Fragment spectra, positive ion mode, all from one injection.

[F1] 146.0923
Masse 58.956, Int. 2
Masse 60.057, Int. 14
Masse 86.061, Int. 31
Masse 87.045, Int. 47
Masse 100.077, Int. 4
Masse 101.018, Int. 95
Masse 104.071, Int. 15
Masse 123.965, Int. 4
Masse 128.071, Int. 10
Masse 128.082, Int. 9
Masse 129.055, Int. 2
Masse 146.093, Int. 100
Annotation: Small ions: 128.082 C5H10N3O+, 104.071 C4H10NO2+, 87.045 C4H7O2+, 86.061 C4H8NO+. It comes off at 692 s.

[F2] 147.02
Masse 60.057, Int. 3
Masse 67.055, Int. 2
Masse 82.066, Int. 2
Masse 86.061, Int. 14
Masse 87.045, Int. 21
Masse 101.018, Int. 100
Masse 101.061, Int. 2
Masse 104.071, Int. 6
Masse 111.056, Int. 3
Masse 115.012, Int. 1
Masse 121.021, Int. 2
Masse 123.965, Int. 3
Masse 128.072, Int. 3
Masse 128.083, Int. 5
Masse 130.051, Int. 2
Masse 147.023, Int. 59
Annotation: Small ions: 87.045 C4H7O2+. It comes off at 695 s.

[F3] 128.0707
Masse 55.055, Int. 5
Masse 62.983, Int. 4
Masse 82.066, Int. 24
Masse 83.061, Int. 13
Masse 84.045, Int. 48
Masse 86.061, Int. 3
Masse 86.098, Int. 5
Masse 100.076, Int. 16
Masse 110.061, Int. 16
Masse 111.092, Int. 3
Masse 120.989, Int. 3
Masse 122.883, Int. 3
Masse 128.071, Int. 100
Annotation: Small ions: 110.061 C6H8NO+, 100.076 C5H10NO+, 86.061 C4H8NO+, 84.045 C4H6NO+, 83.061 C4H7N2+, 82.066 C5H8N+. Possible markers: 84.045 (glutamate or glutamine fragment). It comes off at 702 s.

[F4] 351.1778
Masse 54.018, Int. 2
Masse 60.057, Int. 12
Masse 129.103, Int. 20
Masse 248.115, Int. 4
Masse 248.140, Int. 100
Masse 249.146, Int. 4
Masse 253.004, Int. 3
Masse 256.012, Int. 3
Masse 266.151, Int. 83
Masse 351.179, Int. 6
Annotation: Small ions: 129.103 C6H13N2O+. It comes off at 704 s.

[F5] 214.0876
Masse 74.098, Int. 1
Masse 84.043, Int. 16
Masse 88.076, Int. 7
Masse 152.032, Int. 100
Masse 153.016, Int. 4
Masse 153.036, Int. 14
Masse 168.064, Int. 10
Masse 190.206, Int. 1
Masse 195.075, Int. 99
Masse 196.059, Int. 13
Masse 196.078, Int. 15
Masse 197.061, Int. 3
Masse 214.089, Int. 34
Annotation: C7H14N2NaO4+; most likely C7H14N2O4 as [M+Na]+. No structure assigned. Class: Carboxylic acids and derivatives. The selected precursor is its M+1 isotope peak. (p = 0.81). It comes off at 705 s.

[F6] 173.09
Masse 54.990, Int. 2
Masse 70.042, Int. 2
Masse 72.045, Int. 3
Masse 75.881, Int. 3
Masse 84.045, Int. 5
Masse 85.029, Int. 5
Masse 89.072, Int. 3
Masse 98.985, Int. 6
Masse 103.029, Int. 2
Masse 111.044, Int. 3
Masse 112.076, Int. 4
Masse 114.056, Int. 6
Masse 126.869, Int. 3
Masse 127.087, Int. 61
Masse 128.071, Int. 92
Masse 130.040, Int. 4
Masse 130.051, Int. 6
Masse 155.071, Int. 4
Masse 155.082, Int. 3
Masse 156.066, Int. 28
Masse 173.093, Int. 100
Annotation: Not annotated. It comes off at 711 s.

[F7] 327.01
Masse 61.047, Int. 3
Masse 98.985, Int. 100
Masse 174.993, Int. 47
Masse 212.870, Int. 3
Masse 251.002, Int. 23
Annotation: No confident match or formula. It comes off at 714 s.

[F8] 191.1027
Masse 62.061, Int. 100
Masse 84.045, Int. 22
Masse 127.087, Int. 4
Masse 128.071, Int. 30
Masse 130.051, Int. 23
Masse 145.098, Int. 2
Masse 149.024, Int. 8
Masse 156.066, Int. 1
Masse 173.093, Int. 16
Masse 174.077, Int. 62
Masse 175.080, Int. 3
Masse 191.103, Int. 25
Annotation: Small ions: 173.093 C7H13N2O3+, 130.051 C5H8NO3+, 128.071 C6H10NO2+, 84.045 C4H6NO+. Possible markers: 84.045 (glutamate or glutamine fragment). It comes off at 718 s.

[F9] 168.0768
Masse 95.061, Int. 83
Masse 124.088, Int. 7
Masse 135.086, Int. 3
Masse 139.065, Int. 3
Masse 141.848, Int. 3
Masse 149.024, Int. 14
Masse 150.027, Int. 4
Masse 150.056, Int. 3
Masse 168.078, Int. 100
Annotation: Small ions: 124.088 C6H10N3+, 95.061 C5H7N2+. It comes off at 723 s.

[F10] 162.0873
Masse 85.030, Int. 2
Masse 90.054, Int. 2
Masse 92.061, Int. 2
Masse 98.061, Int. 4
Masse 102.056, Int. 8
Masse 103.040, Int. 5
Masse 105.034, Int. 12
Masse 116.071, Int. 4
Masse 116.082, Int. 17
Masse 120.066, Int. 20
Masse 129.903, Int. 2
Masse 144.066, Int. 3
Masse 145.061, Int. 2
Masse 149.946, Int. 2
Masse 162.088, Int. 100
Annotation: Small ions: 145.061 C5H9N2O3+, 120.066 C4H10NO3+, 116.082 C4H10N3O+, 116.071 C5H10NO2+, 103.040 C4H7O3+, 102.056 C4H8NO2+, 85.030 C4H5O2+. It comes off at 727 s.

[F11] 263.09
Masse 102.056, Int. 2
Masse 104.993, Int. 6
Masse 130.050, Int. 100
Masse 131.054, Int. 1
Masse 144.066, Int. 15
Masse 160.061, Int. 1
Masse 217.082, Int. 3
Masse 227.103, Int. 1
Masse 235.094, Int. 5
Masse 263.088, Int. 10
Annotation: Small ions: 144.066 C6H10NO3+, 130.050 C5H8NO3+. It comes off at 734 s.

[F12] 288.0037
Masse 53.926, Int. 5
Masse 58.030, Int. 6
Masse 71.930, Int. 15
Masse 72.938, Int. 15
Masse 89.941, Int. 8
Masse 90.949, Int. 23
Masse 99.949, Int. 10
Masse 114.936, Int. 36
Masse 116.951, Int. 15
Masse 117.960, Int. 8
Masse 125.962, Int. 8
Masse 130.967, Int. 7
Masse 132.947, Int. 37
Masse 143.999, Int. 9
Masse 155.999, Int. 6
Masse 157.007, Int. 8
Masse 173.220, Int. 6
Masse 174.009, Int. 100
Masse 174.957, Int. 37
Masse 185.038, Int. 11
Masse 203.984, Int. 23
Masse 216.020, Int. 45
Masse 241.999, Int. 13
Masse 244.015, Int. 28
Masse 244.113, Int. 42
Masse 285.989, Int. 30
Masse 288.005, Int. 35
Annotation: Not annotated. It comes off at 737 s.

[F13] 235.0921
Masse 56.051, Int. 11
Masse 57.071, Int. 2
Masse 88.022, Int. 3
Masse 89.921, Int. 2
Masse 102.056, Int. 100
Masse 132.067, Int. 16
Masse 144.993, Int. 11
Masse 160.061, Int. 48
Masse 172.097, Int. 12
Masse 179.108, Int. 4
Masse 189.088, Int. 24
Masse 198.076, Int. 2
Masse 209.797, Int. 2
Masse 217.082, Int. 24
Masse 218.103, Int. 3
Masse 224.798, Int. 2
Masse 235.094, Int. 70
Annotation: Small ions: 132.067 C5H10NO3+, 102.056 C4H8NO2+. It comes off at 739 s.

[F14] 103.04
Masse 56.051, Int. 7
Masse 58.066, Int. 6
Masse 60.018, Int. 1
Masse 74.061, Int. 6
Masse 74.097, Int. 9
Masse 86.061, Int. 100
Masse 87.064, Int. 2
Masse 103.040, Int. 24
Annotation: No confident match or formula. It comes off at 740 s.

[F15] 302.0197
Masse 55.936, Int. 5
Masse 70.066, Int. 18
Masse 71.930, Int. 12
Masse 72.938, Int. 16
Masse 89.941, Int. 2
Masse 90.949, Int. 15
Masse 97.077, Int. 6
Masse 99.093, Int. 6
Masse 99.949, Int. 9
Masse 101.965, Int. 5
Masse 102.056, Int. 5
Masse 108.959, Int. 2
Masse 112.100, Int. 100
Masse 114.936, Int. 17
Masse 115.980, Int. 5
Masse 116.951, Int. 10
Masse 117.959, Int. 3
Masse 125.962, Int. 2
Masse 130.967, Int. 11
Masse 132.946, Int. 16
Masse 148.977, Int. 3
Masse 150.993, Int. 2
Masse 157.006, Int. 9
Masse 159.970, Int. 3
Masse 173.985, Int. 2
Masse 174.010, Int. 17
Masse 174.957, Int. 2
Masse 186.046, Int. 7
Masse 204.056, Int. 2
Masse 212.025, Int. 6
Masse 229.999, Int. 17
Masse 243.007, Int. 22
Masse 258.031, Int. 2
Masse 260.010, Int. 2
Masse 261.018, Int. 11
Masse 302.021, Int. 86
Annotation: Small ions: 99.093 C5H11N2+, 97.077 C5H9N2+, 70.066 C4H8N+. Possible markers: 70.066 (proline immonium). It comes off at 744 s.

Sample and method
Sample origin: Cellulomonas_sp
Acquired on: Q Exactive
Preparation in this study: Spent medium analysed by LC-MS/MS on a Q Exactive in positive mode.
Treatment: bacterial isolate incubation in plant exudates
Strain: URHD0024
Method: Q Exactive, positive mode, LC-MS/MS
Material: spent medium
Dataset: Avena isolates exudates uptake
